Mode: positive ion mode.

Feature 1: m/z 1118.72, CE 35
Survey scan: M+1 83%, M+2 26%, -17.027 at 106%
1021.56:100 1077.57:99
Ion formula probably C60H96N9O11+. Another ion of the same compound would help confirm this. Retention time: 9.8 min.

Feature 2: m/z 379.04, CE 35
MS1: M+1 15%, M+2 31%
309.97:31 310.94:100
Likely inorganic or metal-containing ion. A better scan would help confirm this. Confidence 0.78. Retention time: 12.7 min.

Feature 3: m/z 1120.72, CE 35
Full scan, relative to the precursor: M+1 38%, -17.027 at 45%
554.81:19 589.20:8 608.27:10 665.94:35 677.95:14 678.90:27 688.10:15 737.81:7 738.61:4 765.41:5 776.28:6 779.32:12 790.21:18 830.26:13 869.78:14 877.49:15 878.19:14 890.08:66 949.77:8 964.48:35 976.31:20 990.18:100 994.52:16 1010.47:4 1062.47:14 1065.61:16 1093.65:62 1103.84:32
Ion formula probably C60H96N9O11+. What was isolated is the M+2 isotope of that ion. Retention time: 14.3 min.

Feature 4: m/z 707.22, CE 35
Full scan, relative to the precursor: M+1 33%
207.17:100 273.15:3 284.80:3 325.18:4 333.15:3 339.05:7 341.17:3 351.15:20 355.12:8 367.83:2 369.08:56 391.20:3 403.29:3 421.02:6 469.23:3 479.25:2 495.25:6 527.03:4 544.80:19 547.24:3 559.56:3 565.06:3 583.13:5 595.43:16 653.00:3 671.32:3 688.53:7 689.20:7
Ion formula probably C31H40NaO17+. Confidence 0.57. Retention time: 26.9 min.

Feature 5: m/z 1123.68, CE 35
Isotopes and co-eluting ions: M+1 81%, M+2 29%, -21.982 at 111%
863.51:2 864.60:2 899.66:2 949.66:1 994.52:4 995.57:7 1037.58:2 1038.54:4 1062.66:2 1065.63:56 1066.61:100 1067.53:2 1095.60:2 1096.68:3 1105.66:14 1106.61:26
Tentatively Aureobasidin A, CCC(C)C1NC(=O)C2CCCN2C(=O)C(Cc2ccccc2)N(C)C(=O)C(Cc2ccccc2)NC(=O)C(C(C)C)N(C)C(=O)C(C(C)CC)OC(=O)C(C(C)(C)O)N(C)C(=O)C(CC(C)C)NC(=O)C(C(C)C)N(C)C1=O or a related isomer (C60H92N8O11, [M+Na]+). Confidence 0.58. Retention time: 35.8 min.
Structure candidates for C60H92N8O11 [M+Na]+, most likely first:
Aureobasidin A, CCC(C)C1NC(=O)C2CCCN2C(=O)C(Cc2ccccc2)N(C)C(=O)C(Cc2ccccc2)NC(=O)C(C(C)C)N(C)C(=O)C(C(C)CC)OC(=O)C(C(C)(C)O)N(C)C(=O)C(CC(C)C)NC(=O)C(C(C)C)N(C)C1=O, p=17%
not listed, p=83%

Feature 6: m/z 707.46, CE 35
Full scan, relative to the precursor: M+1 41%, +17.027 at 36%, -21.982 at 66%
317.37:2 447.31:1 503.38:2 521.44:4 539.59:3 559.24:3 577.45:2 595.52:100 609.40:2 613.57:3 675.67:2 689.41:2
Ion formula probably C38H69NaO8P+. Another ion of the same compound would help confirm this. Retention time: 37.2 min.

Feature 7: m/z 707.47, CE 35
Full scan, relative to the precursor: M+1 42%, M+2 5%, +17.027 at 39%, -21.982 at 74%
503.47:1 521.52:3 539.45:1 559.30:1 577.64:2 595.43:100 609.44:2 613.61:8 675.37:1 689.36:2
Tentatively the lipid PA 35:3 (C38H69O8P, [M+Na]+). Another ion of the same compound would help confirm this. Confidence 0.52. Retention time: 41.9 min.

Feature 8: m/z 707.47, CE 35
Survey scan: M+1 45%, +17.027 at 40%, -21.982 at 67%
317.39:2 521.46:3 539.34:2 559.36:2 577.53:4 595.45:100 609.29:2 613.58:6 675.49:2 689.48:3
Tentatively the lipid PA 35:3 (C38H69O8P, [M+Na]+). Another ion of the same compound would help confirm this. Confidence 0.56. Retention time: 45.2 min.

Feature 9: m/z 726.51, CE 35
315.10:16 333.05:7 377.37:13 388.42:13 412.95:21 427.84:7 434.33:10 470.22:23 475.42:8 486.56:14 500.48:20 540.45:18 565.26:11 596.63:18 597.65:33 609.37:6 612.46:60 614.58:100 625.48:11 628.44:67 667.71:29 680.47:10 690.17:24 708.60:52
Ion formula probably C40H73NO8P+. Another ion of the same compound would help confirm this. The spectrum may be mixed. Retention time: 46.3 min.

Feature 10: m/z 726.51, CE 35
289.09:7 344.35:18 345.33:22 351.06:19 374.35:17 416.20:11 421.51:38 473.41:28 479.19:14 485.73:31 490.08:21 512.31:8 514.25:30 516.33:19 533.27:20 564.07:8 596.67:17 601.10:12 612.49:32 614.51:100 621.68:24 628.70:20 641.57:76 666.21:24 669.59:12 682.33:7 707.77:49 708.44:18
Ion formula probably C40H73NO8P+. Another ion of the same compound would help confirm this. The spectrum may be mixed. Retention time: 47.3 min.

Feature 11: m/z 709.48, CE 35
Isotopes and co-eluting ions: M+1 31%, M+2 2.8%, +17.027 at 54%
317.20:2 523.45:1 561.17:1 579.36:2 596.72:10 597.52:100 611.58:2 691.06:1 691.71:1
Ion formula probably C40H70O8P+. A better scan would help confirm this. Retention time: 47.5 min.

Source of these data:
Source given for the study: Brassica oleracea var. capitata
Mass spectrometer: LTQ-FT (Thermo Fisher Scientific)
Sample metadata: tissue: leaf; organism: Brassica oleracea var. capitata; cultivar: Kinkei201gou
Project: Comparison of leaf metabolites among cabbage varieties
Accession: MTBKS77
